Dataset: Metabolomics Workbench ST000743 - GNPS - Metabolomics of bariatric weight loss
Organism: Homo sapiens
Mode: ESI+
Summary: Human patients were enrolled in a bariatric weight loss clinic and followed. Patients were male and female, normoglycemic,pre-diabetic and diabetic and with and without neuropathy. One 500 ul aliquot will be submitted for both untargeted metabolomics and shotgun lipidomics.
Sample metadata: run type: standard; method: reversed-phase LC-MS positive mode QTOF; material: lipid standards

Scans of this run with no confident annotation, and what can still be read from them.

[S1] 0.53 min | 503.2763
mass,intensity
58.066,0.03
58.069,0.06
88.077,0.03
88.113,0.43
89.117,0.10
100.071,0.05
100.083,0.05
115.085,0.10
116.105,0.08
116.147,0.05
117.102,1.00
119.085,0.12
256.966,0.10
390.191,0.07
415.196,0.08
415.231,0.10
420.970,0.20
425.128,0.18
By mass alone: 117.102 C5H13N2O+, 88.113 C5H14N+.

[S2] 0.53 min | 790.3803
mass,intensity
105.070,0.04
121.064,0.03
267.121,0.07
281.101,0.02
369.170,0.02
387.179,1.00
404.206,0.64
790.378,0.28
C44H56NO12+; most likely C22H26O6 as [2M+NH4]+. No structure assigned. Another ion of the same compound would help confirm this. Confidence 0.83.
Fragment ions: m/z 790.378 C44H56NO12+ precursor; m/z 404.206 C22H30NO6+; m/z 387.179 C22H27O6+; m/z 267.121 C14H19O5+; m/z 105.070 C8H9+

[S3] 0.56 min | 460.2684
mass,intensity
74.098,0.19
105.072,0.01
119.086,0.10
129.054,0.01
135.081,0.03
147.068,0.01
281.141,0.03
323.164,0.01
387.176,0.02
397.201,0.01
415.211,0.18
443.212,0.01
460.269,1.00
Precursor loses C2H7N to 415.211. By mass alone: 119.086 C9H11+.

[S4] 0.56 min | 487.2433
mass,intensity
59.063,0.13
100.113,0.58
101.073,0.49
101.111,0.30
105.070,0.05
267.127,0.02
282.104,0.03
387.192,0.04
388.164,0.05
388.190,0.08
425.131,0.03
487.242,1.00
By mass alone: 105.070 C8H9+, 100.113 C6H14N+.

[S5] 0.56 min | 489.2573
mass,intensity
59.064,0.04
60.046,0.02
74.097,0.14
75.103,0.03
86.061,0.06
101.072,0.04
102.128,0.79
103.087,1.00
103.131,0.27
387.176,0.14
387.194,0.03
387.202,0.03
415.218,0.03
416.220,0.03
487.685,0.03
By mass alone: 103.087 C4H11N2O+, 102.128 C6H16N+, 74.097 C4H12N+.

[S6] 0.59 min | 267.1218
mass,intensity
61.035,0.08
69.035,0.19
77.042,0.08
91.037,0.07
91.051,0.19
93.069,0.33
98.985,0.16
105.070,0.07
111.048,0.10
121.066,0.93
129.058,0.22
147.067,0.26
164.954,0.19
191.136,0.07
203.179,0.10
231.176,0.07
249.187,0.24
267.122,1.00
The ion is C14H19O5+. This scan alone may not settle the call.

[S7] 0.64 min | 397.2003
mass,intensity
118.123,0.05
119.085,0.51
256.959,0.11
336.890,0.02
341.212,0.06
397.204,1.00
Best ion formula, uncertain: C24H29O5+. Confidence 0.59.
Fragment ions: m/z 397.204 C24H29O5+ precursor; m/z 341.212 C22H29O3+; m/z 119.085 C9H11+

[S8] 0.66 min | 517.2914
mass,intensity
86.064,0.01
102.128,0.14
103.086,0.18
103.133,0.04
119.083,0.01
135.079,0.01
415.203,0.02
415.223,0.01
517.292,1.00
Tentative formulas, best first: C28H41N2O7+ (75% of fragment height). By mass alone: 103.086 C4H11N2O+, 102.128 C6H16N+.

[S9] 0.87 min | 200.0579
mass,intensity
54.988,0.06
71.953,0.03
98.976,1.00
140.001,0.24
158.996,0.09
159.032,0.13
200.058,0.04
Probably not a sample metabolite as such: calcium adduct ion, CaC7H14NO3+. Confidence 0.58.

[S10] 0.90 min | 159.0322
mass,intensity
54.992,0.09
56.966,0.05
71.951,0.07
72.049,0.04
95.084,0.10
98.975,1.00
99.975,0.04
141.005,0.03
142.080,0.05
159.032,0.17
Reads as inorganic or metal-containing ion. Confidence 0.80.

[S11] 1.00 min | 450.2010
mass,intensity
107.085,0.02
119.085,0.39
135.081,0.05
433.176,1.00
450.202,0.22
Tentative formulas, best first: C25H28N3O5+ (91% of fragment height); C23H29N3NaO5+ (91% of fragment height). If C25H28N3O5+: assigned ions: 433.176 C25H25N2O5+, 135.081 C9H11O+, 119.085 C9H11+. Precursor loses NH3 to 433.176.

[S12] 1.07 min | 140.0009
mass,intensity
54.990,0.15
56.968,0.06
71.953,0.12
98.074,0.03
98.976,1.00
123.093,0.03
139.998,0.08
Reads as inorganic or metal-containing ion. Confidence 0.80.

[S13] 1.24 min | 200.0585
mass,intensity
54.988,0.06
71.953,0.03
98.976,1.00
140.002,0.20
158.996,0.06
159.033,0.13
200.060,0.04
Probably not a sample metabolite as such: calcium adduct ion, CaC7H14NO3+. Confidence 0.58.

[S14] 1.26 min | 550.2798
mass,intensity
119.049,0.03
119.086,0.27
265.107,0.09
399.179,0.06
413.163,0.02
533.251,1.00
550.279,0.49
Best ion formula, uncertain: C32H40NO7+. Confidence 0.58.
Fragment ions: m/z 550.279 C32H40NO7+ precursor; m/z 533.251 C32H37O7+; m/z 399.179 C23H27O6+; m/z 265.107 C14H17O5+; m/z 119.086 C9H11+

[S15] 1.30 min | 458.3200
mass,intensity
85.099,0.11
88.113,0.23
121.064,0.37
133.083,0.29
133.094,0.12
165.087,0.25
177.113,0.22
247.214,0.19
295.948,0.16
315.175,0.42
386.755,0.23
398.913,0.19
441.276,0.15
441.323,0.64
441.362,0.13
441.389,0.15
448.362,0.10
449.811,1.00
By mass alone: 88.113 C5H14N+.

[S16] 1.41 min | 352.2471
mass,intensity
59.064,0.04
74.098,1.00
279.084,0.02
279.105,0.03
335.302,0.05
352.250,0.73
The ion is C20H34NO4+. This scan alone may not settle the call.

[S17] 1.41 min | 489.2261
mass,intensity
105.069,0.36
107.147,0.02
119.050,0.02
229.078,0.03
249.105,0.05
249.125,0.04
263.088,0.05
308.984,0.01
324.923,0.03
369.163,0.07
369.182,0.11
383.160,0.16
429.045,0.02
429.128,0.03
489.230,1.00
Tentative formulas, best first: C23H38O9P+ (78% of fragment height).

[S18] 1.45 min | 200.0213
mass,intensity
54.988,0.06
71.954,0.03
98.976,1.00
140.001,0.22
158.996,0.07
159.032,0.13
Probably not a sample metabolite as such: calcium adduct ion, CaC6H10NO4+. Confidence 0.80.

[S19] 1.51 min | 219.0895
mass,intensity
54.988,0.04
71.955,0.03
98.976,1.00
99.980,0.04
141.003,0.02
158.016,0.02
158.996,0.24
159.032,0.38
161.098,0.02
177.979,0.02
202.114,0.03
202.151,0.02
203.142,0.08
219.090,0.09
Reads as metal adduct ion. Confidence 0.71.

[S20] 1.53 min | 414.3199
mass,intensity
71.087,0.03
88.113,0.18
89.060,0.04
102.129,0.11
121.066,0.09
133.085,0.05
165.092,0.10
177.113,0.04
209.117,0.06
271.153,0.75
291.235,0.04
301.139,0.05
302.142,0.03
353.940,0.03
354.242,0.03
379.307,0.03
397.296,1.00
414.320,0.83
Tentatively CCCCCCC(C)(C)c1ccc(OCCOCCOCCOCCO)cc1 or a related isomer (C23H40O5, [M+NH4]+). Confidence 0.50.
Fragment ions: m/z 414.320 C23H44NO5+ precursor; m/z 397.296 C23H41O5+; m/z 271.153 C14H23O5+; m/z 209.117 C12H17O3+; m/z 121.066 C8H9O+
Candidates for C23H40O5 [M+NH4]+, with the chance of each: CCCCCCC(C)(C)c1ccc(OCCOCCOCCOCCO)cc1: 31%; nonoxynol 4, CCCCCCCCCc1ccc(OCCOCCOCCOCCO)cc1: 18%; CC(C)CCCCCCc1ccc(OCCOCCOCCOCCO)cc1: 5%; CCCCCC(C)(CC)c1ccc(OCCOCCOCCOCCO)cc1: 3%; none of these: 43%

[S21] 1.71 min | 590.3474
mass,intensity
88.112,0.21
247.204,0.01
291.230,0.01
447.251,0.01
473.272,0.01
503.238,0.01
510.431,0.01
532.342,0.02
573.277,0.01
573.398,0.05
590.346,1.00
Tentative formulas, best first: C36H48NO6+ (73% of fragment height). By mass alone: 88.112 C5H14N+.

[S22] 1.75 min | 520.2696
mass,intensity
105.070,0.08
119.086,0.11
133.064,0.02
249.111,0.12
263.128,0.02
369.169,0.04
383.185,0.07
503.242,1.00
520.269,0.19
Best ion formula, uncertain: C31H38NO6+. Confidence 0.58.
Fragment ions: m/z 520.269 C31H38NO6+ precursor; m/z 503.242 C31H35O6+; m/z 383.185 C23H27O5+; m/z 249.111 C14H17O4+; m/z 119.086 C9H11+; m/z 105.070 C8H9+

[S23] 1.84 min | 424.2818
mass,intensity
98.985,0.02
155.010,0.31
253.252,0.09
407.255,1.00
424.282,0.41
Tentative formulas, best first: C20H43NO6P+ (87% of fragment height); C25H39NNaO3+ (87% of fragment height). If C20H43NO6P+: assigned ions: 407.255 C20H40O6P+, 253.252 C17H33O+, 155.010 C3H8O5P+. Precursor loses NH3 to 407.255.

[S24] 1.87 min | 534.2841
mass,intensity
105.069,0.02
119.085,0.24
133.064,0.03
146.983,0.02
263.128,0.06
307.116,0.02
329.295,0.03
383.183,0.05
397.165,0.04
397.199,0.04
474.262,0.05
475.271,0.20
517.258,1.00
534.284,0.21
Precursor loses NH3 to 517.258. By mass alone: 119.085 C9H11+.

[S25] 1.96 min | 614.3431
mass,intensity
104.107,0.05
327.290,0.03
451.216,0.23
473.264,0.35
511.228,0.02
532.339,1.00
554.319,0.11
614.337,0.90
Tentative formulas, best first: C31H53NO9P+ (97% of fragment height). Precursor loses C2H4O2 to 554.319. By mass alone: 104.107 C5H14NO+.
